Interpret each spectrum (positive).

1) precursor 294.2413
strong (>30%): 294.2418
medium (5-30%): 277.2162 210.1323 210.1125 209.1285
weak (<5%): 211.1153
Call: Losses from the precursor: NH3 to 277.2162. Best ion formula, uncertain: C18H32NO2+. Observed at 7.4 min.

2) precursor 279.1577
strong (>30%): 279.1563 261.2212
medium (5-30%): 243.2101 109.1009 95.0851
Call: Main product ions: 109.1009 C8H13+, 95.0851 C7H11+. Best ion formula, uncertain: C16H23O4+. Observed at 6.9 min.

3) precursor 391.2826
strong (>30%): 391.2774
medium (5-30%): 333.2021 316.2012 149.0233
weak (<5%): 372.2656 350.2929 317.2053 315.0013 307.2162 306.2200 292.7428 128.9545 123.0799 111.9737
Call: Formula candidates: C24H39O4+ (29% of fragment height). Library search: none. Observed at 6.9 min.

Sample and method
Sample origin: Homo sapiens
Instrument: LTQ Orbitrap Velos
Preparation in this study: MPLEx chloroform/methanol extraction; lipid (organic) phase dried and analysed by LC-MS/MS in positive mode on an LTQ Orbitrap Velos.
Treatment: MERS-CoV delta35 mutant infection
Time: 7 hours
Method: lipidomics, positive mode
Material: Calu-3 2B4 cells
Data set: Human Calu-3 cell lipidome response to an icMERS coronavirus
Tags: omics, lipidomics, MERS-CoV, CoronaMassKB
